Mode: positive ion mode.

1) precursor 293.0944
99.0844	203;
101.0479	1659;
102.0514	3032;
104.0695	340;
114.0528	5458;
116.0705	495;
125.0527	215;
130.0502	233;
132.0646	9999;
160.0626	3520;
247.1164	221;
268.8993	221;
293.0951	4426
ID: [M+H]+ of C10H16N2O8; a weak lead is EDTA, O=C(O)CN(CCN(CC(=O)O)CC(=O)O)CC(=O)O or something close to it. A better scan would help confirm this. Confidence 0.57. Eluted at 5.0 min.
Structure candidates for C10H16N2O8 [M+H]+, most likely first: 45% EDTA, O=C(O)CN(CCN(CC(=O)O)CC(=O)O)CC(=O)O; 5% O=C(O)CN(C=C(O)O)CCN(CC(=O)O)CC(=O)O; 4% O=COCN(CCN(CC(=O)O)CC(=O)O)CC(=O)O; 46% other

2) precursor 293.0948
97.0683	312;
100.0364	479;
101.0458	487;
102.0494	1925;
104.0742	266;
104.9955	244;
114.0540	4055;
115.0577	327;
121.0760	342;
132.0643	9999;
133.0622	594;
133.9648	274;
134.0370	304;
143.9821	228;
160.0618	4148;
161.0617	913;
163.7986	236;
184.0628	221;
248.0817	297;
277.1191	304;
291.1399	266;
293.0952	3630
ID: [M+H]+ of C10H16N2O8, probably EDTA, O=C(O)CN(CCN(CC(=O)O)CC(=O)O)CC(=O)O. Likely class: Carboxylic acids and derivatives. A better scan would help confirm this. Confidence 0.70. Eluted at 5.0 min.
Structure candidates for C10H16N2O8 [M+H]+, most likely first: 70% EDTA, O=C(O)CN(CCN(CC(=O)O)CC(=O)O)CC(=O)O; 5% O=CC(O)N(CCN(CC(=O)O)CC(=O)O)CC(=O)O; 25% other

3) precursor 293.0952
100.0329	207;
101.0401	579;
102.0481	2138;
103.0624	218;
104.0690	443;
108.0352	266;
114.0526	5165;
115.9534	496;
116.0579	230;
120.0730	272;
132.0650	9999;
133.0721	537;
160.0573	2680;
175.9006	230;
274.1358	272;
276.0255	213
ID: Tentatively EDTA, O=C(O)CN(CCN(CC(=O)O)CC(=O)O)CC(=O)O (C10H16N2O8, [M+H]+). Likely class: Carboxylic acids and derivatives. A better scan would help confirm this. Confidence 0.64. Eluted at 5.0 min.
Structure candidates for C10H16N2O8 [M+H]+, most likely first: 64% EDTA, O=C(O)CN(CCN(CC(=O)O)CC(=O)O)CC(=O)O; 6% O=COCN(CCN(CC(=O)O)CC(=O)O)CC(=O)O; 4% O=C(O)CN(C=C(O)O)CCN(CC(=O)O)CC(=O)O; 26% other

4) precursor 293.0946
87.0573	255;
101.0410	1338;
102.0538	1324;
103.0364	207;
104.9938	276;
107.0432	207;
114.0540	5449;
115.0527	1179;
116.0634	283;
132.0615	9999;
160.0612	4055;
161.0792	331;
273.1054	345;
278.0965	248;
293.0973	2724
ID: Peaks explained: 114.0540 C5H8NO2+, 102.0538 C4H8NO2+. [M+H]+ of C10H16N2O8: EDTA, O=C(O)CN(CCN(CC(=O)O)CC(=O)O)CC(=O)O. Confidence 0.93. Eluted at 5.0 min.
Structure candidates for C10H16N2O8 [M+H]+, most likely first: 93% EDTA, O=C(O)CN(CCN(CC(=O)O)CC(=O)O)CC(=O)O; 7% other

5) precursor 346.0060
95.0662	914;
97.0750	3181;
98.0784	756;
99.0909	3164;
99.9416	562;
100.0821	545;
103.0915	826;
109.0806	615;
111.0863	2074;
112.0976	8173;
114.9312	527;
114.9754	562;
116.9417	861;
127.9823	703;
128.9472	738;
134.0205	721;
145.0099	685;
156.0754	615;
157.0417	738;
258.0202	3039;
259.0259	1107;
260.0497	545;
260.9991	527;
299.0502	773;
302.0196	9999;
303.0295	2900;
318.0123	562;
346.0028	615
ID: Fragments with one fitting formula: 99.0909 C5H11N2+, 97.0750 C5H9N2+. Eluted at 5.1 min.

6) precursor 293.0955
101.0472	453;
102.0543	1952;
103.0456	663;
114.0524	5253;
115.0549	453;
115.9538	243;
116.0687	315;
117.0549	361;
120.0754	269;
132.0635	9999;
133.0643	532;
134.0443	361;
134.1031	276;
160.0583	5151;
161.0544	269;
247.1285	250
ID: Composition C10H17N2O8+; not identified further. A better scan would help confirm this. Eluted at 5.1 min.

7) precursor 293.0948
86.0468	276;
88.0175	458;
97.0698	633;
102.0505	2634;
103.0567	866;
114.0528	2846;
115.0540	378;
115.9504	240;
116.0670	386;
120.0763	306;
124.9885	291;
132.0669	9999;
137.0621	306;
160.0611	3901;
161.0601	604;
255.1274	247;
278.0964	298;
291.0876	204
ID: Tentatively EDTA, O=C(O)CN(CCN(CC(=O)O)CC(=O)O)CC(=O)O (C10H16N2O8, [M+H]+). Likely class: Carboxylic acids and derivatives. A better scan would help confirm this. Confidence 0.61. Eluted at 5.1 min.
Structure candidates for C10H16N2O8 [M+H]+, most likely first: 61% EDTA, O=C(O)CN(CCN(CC(=O)O)CC(=O)O)CC(=O)O; 5% O=COCN(CCN(CC(=O)O)CC(=O)O)CC(=O)O; 3% O=C(O)CN(C=C(O)O)CCN(CC(=O)O)CC(=O)O; 31% other

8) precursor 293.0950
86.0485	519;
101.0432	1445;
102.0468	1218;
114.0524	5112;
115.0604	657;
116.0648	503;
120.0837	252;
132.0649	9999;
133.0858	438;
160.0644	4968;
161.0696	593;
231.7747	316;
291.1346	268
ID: Composition C10H17N2O8+; not identified further. A better scan would help confirm this. Eluted at 5.2 min.

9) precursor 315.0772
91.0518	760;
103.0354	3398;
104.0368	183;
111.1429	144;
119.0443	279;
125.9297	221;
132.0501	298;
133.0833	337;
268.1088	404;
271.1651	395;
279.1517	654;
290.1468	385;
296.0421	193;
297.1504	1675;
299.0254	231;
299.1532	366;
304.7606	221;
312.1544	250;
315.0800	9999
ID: Composition C10H16N2NaO8+; not identified further. This ion alone may not settle the call. Eluted at 5.3 min.

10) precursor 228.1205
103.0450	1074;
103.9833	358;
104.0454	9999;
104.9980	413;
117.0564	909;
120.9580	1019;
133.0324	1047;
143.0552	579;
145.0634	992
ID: Tentative composition C11H18NO4+. Confidence 0.75. Eluted at 5.4 min.

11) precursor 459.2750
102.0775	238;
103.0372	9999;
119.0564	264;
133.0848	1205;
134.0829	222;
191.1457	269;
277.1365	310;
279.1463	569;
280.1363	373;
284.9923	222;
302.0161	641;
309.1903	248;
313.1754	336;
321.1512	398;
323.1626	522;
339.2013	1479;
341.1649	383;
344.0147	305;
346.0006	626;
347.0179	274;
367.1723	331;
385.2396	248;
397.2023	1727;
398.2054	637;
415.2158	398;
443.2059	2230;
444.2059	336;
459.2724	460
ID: Tentative composition C20H43O11+. A better scan would help confirm this. Some main peaks are unassigned, so the spectrum may be mixed. Eluted at 5.9 min.

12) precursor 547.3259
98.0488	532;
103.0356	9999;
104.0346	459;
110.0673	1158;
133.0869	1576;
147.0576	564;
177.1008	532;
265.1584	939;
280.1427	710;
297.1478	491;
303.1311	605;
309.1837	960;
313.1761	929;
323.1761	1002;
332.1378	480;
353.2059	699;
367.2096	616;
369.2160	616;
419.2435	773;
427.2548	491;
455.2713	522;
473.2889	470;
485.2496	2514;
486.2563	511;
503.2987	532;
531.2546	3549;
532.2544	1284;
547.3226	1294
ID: Tentative composition C24H51O13+. A better scan would help confirm this. Some main peaks are unassigned, so the spectrum may be mixed. Eluted at 6.1 min.

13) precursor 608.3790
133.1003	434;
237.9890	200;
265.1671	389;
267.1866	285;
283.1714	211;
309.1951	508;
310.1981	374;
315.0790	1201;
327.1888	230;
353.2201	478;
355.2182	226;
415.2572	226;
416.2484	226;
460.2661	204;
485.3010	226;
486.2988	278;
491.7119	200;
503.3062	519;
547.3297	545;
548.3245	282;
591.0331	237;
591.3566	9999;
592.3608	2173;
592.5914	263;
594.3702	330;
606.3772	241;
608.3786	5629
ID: Precursor loses NH3 to 591.3566. Fragment formulas: 591.3566 C26H55O14+, 547.3297 C24H51O13+, 133.1003 C10H13+. [M+NH4]+ of C26H54O14, probably HO-PEG13-OH, OCCOCCOCCOCCOCCOCCOCCOCCOCCOCCOCCOCCOCCO. Confidence 0.71. Eluted at 6.2 min.
Structure candidates for C26H54O14 [M+NH4]+, most likely first: 71% HO-PEG13-OH, OCCOCCOCCOCCOCCOCCOCCOCCOCCOCCOCCOCCOCCO; 29% other

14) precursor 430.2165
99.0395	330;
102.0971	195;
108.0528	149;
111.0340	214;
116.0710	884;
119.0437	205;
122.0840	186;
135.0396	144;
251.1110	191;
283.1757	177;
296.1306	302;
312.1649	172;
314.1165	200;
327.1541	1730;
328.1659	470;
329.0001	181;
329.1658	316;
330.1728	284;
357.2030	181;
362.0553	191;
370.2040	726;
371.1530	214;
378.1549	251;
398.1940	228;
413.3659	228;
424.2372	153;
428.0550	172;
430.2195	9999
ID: Peaks explained: 398.1940 C21H29NNaO5+, 327.1541 C18H24NaO4+, 116.0710 C5H10NO2+. Tentative composition C22H33NNaO6+. Eluted at 6.2 min.

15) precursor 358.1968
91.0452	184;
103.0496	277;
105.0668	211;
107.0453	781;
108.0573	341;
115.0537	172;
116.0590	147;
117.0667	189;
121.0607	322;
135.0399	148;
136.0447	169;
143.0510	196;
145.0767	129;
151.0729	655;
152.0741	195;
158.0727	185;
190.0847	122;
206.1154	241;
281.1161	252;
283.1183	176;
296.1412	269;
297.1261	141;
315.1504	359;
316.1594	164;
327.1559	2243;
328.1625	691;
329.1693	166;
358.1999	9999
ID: Precursor loses CH5N to 327.1559. Assigned ions: 327.1559 C20H23O4+, 281.1161 C18H17O3+, 206.1154 C12H16NO2+, 115.0537 C9H7+. Tentative composition C21H28NO4+. Eluted at 6.3 min.

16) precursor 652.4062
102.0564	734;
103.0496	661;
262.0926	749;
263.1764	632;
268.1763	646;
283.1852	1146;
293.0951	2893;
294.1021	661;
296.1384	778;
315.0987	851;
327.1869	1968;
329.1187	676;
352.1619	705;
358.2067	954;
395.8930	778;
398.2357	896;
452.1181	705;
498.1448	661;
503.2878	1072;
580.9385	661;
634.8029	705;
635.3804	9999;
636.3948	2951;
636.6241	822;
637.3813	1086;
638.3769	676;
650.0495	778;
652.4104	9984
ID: Precursor loses NH3 to 635.3804. [M+NH4]+ of C28H58O15, probably HO-PEG14-OH, OCCOCCOCCOCCOCCOCCOCCOCCOCCOCCOCCOCCOCCOCCO. Likely class: Organooxygen compounds. A better scan would help confirm this. Confidence 0.76. Eluted at 6.3 min.
Structure candidates for C28H58O15 [M+NH4]+, most likely first: 76% HO-PEG14-OH, OCCOCCOCCOCCOCCOCCOCCOCCOCCOCCOCCOCCOCCOCCO; 24% other

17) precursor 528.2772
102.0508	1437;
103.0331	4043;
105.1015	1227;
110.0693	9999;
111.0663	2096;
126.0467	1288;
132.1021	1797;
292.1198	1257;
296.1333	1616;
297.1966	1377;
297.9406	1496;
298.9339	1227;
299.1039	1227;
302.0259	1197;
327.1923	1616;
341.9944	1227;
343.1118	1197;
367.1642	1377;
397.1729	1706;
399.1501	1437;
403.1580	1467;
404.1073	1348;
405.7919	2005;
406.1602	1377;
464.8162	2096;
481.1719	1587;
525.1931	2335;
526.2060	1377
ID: Fragments with one fitting formula: 132.1021 C6H14NO2+, 105.1015 C4H13N2O+. Eluted at 6.4 min.

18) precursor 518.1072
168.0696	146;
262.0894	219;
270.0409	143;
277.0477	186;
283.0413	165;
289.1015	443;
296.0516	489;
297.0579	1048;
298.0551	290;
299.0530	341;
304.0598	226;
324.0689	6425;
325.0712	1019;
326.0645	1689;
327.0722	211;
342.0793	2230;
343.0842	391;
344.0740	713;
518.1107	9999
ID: Precursor loses C6H8O6 to 342.0793. Peaks explained: 344.0740 C17H14NO7+, 324.0689 C18H12ClFN3+, 297.0579 C17H11ClFN2+. [M+H]+ of C24H21ClFN3O7; a weak lead is 1-hydroxymidazolam beta-glucuronide, O=C(O)C1OC(OCc2ncc3n2-c2ccc(Cl)cc2C(c2ccccc2F)=NC3)C(O)C(O)C1O or something close to it. Confidence 0.66. Eluted at 6.6 min.
Structure candidates for C24H21ClFN3O7 [M+H]+, most likely first: 66% 1-hydroxymidazolam beta-glucuronide, O=C(O)C1OC(OCc2ncc3n2-c2ccc(Cl)cc2C(c2ccccc2F)=NC3)C(O)C(O)C1O; 5% 4-hydroxymidazolam beta-glucuronide, Cc1ncc2n1-c1ccc(Cl)cc1C(c1ccccc1F)=NC2OC1OC(C(=O)O)C(O)C(O)C1O; 29% other

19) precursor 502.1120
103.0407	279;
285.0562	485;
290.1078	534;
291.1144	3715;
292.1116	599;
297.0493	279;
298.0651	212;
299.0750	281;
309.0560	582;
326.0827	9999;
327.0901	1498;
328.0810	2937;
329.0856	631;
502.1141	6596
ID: Precursor loses C6H8O6 to 326.0827. Main product ions: 326.0827 C18H14ClFN3+, 309.0560 C18H11ClFN2+, 285.0562 C16H11ClFN2+. Tentatively Cc1n2c(c[n+]1C1OC(C(=O)[O-])C(O)C(O)C1O)CN=C(c1ccccc1F)c1cc(Cl)ccc1-2 (C24H21ClFN3O6, [M+H]+). Confidence 0.68. Eluted at 6.6 min.
Structure candidates for C24H21ClFN3O6 [M+H]+, most likely first: 68% Cc1n2c(c[n+]1C1OC(C(=O)[O-])C(O)C(O)C1O)CN=C(c1ccccc1F)c1cc(Cl)ccc1-2; 32% other

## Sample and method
Species: Homo sapiens
Mass spectrometer: micrOTOF-Q II
Study design: Cells infected with SARS-CoV-2 are studied by metabolomics and lipidomics using HPLC-MS to find biomarkers of the inflammatory condition.
Project: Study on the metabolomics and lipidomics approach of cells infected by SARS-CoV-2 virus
Tags: mass spectrometry, metabolomics, lipidomics, SARS-CoV-2
